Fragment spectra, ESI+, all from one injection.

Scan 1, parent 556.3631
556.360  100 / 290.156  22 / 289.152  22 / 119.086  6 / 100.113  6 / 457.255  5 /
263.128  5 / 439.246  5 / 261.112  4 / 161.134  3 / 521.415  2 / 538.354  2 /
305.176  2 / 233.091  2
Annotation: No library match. No formula scored well. Neutral losses: H2O to 538.354. Low-mass fragments fit 119.086 C9H11+, 100.113 C6H14N+. Retention time: 1.1 min.

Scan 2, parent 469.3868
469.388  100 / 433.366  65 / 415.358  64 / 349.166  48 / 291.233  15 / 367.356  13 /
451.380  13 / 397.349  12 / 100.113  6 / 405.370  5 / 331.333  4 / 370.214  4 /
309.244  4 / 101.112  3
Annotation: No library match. No formula scored well. Neutral losses: 2 H2O to 433.366. Low-mass fragments fit 100.113 C6H14N+. Retention time: 1.4 min.

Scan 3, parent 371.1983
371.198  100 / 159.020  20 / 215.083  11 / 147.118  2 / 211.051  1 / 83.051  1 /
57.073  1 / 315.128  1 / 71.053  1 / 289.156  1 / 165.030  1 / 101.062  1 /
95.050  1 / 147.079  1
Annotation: Reads as metal adduct ion. Retention time: 1.2 min.

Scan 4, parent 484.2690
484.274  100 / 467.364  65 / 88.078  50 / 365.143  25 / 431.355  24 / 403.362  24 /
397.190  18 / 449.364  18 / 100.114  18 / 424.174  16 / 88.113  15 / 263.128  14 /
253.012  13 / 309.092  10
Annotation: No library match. No formula scored well. Low-mass fragments fit 88.113 C5H14N+. Retention time: 1.1 min.

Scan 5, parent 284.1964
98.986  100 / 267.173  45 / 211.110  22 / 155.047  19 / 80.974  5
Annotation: Ion formula C12H31NO4P+; adduct and structure open. Retention time: 1.1 min.

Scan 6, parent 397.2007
397.201  100 [C24H29O5+ precursor] / 263.129  26 [C15H19O4+ (loss of C9H10O)] / 135.081  25 [C9H11O+] / 207.101  20 [C12H15O3+ (loss of C12H14O2)] / 119.086  19 [C9H11+] / 133.065  12 [C9H9O+] /
107.086  11 [C8H11+] / 199.110  5 / 149.095  4 [C10H13O+] / 145.101  4 [C11H13+] / 129.053  3 / 101.025  3 /
161.096  3 [C11H13O+] / 171.118  3 [C13H15+]
Annotation: Ion formula probably C24H29O5+. Retention time: 1.1 min.
Ranked candidates for C24H30O6 [M+H-H2O]+: Dimethyldibenzylidene sorbitol, Cc1ccc(C2OC3COC(c4ccc(C)c(C)c4)OC3C(C(O)CO)O2)cc1C: 10%; Cc1cc(C)cc(C2OC3COC(c4cc(C)cc(C)c4)OC3C(C(O)CO)O2)c1: 3%; something else: 87%

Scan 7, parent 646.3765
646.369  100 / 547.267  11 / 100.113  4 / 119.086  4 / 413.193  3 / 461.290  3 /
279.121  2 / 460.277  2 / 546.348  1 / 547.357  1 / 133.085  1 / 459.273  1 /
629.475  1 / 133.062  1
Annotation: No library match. No formula scored well. Low-mass fragments fit 119.086 C9H11+, 100.113 C6H14N+. Retention time: 1.5 min.

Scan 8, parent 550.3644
267.172  100 [C12H28O4P+] / 533.338  40 [C24H55O8P2+ (loss of NH3)] / 211.109  27 [C8H20O4P+] / 533.251  17 / 98.985  15 [H4O4P+] / 155.047  14 [C4H12O4P+] /
399.184  8 / 119.085  6 [C9H11+] / 119.047  5 / 284.197  5 [C12H31NO4P+] / 265.102  4 / 429.170  3 /
463.222  2
Annotation: Ion formula probably C24H58NO8P2+. Another ion of the same compound would help confirm this. Retention time: 1.2 min.

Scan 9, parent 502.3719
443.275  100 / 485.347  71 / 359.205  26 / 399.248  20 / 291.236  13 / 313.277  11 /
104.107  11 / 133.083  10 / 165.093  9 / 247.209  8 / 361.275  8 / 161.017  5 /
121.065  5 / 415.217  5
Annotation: Ion formula probably C27H52NO7+. Retention time: 1.5 min.

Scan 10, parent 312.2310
267.171  100 [C12H28O4P+ (loss of C2H7N)] / 98.985  99 [H4O4P+] / 211.109  38 [C8H20O4P+ (loss of C6H15N)] / 155.046  31 / 312.229  29 [C14H35NO4P+ precursor] / 80.974  4
Annotation: C14H35NO4P+; most likely C14H31O4P as [M+NH4]+. No structure assigned. Retention time: 1.1 min.
Ranked candidates for C14H31O4P [M+NH4]+: dibutyl hexyl phosphate, CCCCCCOP(=O)(OCCCC)OCCCC: 11%; butyl ethyl octyl phosphate, CCCCCCCCOP(=O)(OCC)OCCCC: 4%; something else: 85%

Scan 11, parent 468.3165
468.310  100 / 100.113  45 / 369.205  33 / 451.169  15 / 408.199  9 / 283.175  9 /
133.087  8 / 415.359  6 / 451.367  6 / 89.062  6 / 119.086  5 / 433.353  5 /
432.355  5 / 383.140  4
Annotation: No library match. No formula scored well. Low-mass fragments fit 133.087 C6H13O3+, 119.086 C9H11+. Possible markers: 133.087 (polyethylene glycol unit). Retention time: 1.4 min.

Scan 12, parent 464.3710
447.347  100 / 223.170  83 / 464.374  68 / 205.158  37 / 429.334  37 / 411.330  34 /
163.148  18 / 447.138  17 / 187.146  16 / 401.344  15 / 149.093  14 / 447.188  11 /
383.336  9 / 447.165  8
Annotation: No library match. Ranked ion formulas (unconfirmed): C28H50NO4+ (46% of fragment height); C26H51NNaO4+ (68% of fragment height). Neutral losses: H2O + NH3 to 429.334. Low-mass fragments fit 163.148 C12H19+. Retention time: 1.6 min.

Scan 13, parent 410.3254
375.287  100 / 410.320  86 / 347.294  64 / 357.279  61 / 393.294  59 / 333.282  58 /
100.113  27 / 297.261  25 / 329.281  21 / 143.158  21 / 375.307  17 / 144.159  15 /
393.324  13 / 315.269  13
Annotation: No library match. No formula scored well. Neutral losses: H2O + NH3 to 375.287. Low-mass fragments fit 100.113 C6H14N+. Retention time: 1.2 min.

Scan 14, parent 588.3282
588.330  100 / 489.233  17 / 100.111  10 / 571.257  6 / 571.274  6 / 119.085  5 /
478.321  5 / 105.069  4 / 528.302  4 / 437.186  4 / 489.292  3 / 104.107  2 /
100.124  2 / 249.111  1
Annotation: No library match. No formula scored well. Low-mass fragments fit 119.085 C9H11+, 104.107 C5H14NO+. Retention time: 1.5 min.

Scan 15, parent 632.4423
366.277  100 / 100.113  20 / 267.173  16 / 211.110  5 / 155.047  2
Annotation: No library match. Ranked ion formulas (unconfirmed): C37H63NO5P+ (87% of fragment height). Low-mass fragments fit 100.113 C6H14N+. Retention time: 1.1 min.

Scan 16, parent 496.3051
496.307  100 [C30H42NO5+ precursor] / 263.128  38 [C15H19O4+] / 397.202  38 [C24H29O5+ (loss of C6H13N)] / 100.113  28 / 119.087  6 [C9H11+] / 83.088  2 /
184.073  2 / 111.045  1 / 135.079  1 / 129.056  1
Annotation: Ion formula probably C30H42NO5+. Another ion of the same compound would help confirm this. Retention time: 1.0 min.

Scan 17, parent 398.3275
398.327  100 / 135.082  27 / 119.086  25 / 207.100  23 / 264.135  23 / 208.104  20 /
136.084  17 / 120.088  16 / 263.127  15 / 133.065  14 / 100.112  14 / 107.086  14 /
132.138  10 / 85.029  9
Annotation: Ion formula probably C23H44NO4+. Retention time: 1.1 min.

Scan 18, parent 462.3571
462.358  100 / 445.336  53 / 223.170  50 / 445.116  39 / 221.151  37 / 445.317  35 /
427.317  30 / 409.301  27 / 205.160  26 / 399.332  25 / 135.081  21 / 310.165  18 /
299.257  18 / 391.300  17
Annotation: Ion formula probably C28H48NO4+. Retention time: 1.2 min.

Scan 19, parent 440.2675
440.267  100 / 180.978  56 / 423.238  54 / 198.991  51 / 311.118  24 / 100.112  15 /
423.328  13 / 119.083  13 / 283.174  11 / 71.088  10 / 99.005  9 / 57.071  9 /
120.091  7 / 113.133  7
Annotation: Ion formula C20H42NO7S+; adduct and structure open. A better scan would help confirm this. Retention time: 1.0 min.

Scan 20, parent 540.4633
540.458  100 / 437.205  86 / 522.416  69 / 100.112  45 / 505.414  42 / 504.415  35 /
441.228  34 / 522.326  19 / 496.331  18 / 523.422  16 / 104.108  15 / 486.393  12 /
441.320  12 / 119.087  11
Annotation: Ion formula probably C32H62NO5+. This spectrum alone may not be enough to confirm it. Retention time: 1.5 min.

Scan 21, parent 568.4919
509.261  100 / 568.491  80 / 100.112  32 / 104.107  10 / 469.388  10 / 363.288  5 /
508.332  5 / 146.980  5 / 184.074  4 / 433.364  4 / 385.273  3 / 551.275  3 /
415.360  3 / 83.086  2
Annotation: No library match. No formula scored well. Low-mass fragments fit 104.107 C5H14NO+, 100.112 C6H14N+. Retention time: 1.5 min.

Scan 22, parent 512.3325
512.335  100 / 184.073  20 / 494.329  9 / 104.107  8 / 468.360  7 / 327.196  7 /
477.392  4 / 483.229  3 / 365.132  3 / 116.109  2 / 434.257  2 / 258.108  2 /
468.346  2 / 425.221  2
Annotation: Ion formula probably C24H51NO8P+. A better scan would help confirm this. Retention time: 1.2 min.

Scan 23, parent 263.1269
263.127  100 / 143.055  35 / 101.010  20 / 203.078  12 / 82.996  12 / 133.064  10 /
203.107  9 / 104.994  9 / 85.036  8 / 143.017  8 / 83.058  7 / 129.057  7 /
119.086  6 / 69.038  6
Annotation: Ion formula probably C15H19O4+. A better scan would help confirm this. Retention time: 1.0 min.

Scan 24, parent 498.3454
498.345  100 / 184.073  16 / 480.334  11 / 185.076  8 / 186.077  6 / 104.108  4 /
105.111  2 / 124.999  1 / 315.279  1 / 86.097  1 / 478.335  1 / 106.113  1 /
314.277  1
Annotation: Ion formula probably C24H51NO7P+. What was isolated is the M+2 isotope of that ion. Retention time: 1.6 min.

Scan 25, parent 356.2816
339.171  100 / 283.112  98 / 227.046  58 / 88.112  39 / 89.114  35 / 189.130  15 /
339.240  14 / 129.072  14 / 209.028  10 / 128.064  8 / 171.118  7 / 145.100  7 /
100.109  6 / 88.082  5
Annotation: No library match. No formula scored well. Low-mass fragments fit 88.112 C5H14N+. Retention time: 1.1 min.

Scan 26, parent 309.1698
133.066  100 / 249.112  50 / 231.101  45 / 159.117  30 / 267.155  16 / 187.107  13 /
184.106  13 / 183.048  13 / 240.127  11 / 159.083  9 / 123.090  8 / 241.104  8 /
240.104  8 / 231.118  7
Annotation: Ion formula probably C17H25O5+. A better scan would help confirm this. Retention time: 1.2 min.

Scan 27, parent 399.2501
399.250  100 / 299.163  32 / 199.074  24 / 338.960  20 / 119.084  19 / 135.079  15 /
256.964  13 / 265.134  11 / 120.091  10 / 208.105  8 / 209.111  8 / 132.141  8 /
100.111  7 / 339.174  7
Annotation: Tentatively Tri(butoxyethyl)phosphate, CCCCOCCOP(=O)(OCCOCCCC)OCCOCCCC (C18H39O7P, [M+H]+). Retention time: 1.1 min.

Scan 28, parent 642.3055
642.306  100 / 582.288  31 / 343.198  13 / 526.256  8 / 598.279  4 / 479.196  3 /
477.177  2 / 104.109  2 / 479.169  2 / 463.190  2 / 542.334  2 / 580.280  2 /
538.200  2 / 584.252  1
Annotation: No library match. Ranked ion formulas (unconfirmed): C30H48N3O10S+ (86% of fragment height). Retention time: 1.2 min.

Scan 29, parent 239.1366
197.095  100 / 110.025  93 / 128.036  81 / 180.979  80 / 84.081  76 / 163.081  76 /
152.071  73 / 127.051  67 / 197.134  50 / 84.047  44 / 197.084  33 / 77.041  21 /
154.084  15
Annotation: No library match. No formula scored well. Low-mass fragments fit 84.081 C5H10N+. Possible markers: 84.081 (lysine or pipecolate immonium). Retention time: 1.5 min.

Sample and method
Sample origin: Homo sapiens
Treatment: peak exercise
Method: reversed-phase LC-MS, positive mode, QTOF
Clinical group: scleroderma, low risk of PAH
Material: plasma
Dataset: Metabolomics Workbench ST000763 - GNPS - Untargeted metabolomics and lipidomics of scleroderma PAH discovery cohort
Keywords: Metabolomics Workbench, ST000763, MS analysis
Accession: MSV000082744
